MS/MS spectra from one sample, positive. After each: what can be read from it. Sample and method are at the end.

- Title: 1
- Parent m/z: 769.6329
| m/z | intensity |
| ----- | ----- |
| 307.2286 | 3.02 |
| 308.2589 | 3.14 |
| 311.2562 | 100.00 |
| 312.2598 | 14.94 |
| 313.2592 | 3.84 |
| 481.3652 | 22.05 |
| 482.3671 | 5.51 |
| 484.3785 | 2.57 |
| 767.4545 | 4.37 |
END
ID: Ion C49H85O6+, likely [M+H]+ of C49H84O6; structure open. Elutes at 473 s.
Peak formulas, by exact mass: 311.2562 = C19H35O3+ | 481.3652 = C32H49O3+

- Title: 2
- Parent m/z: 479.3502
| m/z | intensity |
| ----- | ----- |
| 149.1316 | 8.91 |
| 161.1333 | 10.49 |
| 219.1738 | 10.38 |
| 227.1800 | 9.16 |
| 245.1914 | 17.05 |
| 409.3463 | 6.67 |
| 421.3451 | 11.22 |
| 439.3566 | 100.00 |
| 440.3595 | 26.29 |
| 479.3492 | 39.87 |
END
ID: Ion C30H48NaO3+, likely [M+Na]+ of C30H48O3; structure open. Elutes at 510 s.
Structure candidates for C30H48O3 [M+Na]+, most likely first: Trametenolic acid, CC(C)=CCCC(C(=O)O)C1CCC2(C)C3=C(CCC12C)C1(C)CCC(O)C(C)(C)C1CC3 (0.04) | Oleanolic acid, CC1(C)CCC2(C(=O)O)CCC3(C)C(=CCC4C5(C)CCC(O)C(C)(C)C5CCC43C)C2C1 (0.04) | Ganoderique acid Z, CC(=CCCC(C)C1CCC2(C)C3=C(CCC12C)C1(C)CCC(O)C(C)(C)C1CC3)C(=O)O (0.04) | Bryonolic acid, CC1(C(=O)O)CCC2(C)CCC3(C)C4=C(CCC3(C)C2C1)C1(C)CCC(O)C(C)(C)C1CC4 (0.04) | Katonic acid, CC1(C(=O)O)CCC2(C)CCC3(C)C(=CCC4C5(C)CCC(O)C(C)(C)C5CCC43C)C2C1 (0.03) | something else (0.81)
Peak formulas, by exact mass: 149.1316 = C11H17+ | 161.1333 = C12H17+ | 219.1738 = C15H23O+ | 227.1800 = C17H23+ | 409.3463 = C29H45O+ (loss of CH3NaO2) | 479.3492 = precursor

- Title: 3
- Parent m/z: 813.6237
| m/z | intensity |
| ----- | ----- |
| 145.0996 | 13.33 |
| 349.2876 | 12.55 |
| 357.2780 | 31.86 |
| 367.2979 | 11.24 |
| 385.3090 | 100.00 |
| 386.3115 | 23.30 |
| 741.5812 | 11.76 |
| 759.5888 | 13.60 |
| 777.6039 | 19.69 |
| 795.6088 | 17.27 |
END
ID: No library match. No confident formula. Losses from the precursor: 2 H2O to 777.6039, 3 H2O to 759.5888. Elutes at 575 s.

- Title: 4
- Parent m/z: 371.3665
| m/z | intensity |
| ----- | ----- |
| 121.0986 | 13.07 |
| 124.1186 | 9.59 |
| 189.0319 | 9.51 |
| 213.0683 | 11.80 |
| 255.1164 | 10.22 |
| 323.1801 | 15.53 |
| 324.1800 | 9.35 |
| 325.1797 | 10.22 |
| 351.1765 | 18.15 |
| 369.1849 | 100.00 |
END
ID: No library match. No confident formula. Elutes at 585 s.

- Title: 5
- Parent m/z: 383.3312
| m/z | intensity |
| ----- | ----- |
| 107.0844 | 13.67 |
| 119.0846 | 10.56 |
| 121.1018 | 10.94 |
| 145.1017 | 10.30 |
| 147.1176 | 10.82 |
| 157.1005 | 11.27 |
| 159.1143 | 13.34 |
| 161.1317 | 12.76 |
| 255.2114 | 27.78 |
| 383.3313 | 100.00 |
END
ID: Ion formula C27H43O+; adduct and structure open. Elutes at 624 s.

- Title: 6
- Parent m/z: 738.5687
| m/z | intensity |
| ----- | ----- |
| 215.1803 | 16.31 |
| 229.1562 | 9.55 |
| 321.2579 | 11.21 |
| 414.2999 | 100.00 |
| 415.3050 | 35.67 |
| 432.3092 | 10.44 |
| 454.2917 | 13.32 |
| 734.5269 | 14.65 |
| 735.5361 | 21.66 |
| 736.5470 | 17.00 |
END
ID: Tentative composition C46H76NO6+. Elutes at 750 s.
Structure candidates for C46H75NO6 [M+H]+, most likely first: CCC=CCC=CCC=CCCCCCCCCCC(=O)OC1CCC2(C)C(CCC3C2CC(O)C2(C)C(C(C)CCC(=O)NCC(=O)O)CCC32)C1 (0.40) | something else (0.60)
Peak formulas, by exact mass: 215.1803 = C16H23+ | 321.2579 = C24H33+ | 414.2999 = C26H40NO3+ | 432.3092 = C26H42NO4+

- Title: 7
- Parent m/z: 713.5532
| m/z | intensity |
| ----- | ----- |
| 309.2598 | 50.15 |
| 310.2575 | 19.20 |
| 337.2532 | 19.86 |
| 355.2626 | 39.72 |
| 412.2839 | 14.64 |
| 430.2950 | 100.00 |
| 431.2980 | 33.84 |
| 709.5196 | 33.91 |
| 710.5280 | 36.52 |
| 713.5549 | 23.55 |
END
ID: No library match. No confident formula. Elutes at 755 s.

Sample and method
Species: Homo sapiens
Mass spectrometer: maXis
Study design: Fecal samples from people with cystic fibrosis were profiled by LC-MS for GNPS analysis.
Clinical group: cystic fibrosis
Material: feces
Title: CF Fecal study
Accession: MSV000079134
